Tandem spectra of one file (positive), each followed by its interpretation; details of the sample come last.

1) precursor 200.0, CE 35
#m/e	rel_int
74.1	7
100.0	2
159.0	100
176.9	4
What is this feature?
Likely inorganic or metal-containing ion. This scan alone may not settle the call. (p = 0.78) The spectrum may be mixed. It comes off at 28.4 min.

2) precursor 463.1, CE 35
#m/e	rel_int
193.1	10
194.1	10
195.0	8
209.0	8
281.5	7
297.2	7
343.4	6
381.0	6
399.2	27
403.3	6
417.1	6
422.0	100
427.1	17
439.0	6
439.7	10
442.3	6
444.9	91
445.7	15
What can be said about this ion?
Tentative composition C23H22F3N2O3S+. This spectrum alone may not be enough to confirm it. It comes off at 36.3 min.

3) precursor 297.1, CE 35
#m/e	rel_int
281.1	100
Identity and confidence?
Likely siloxane background ion. This scan alone may not settle the call. (p = 0.93). It comes off at 37.3 min.

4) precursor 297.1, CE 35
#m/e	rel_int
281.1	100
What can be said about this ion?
Likely siloxane background ion. This scan alone may not settle the call. (p = 0.93). It comes off at 37.5 min.

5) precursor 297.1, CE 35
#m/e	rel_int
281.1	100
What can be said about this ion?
Likely siloxane background ion. This scan alone may not settle the call. (p = 0.93). It comes off at 37.6 min.

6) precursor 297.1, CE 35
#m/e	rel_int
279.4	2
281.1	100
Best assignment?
Likely siloxane background ion. This scan alone may not settle the call. (p = 0.93). It comes off at 42.0 min.

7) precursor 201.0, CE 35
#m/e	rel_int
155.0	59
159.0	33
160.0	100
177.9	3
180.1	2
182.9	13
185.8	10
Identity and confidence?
Likely inorganic or metal-containing ion. This scan alone may not settle the call. (p = 0.78). It comes off at 57.0 min.

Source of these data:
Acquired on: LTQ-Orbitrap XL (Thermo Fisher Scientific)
Run details: blank or medium control
Dataset: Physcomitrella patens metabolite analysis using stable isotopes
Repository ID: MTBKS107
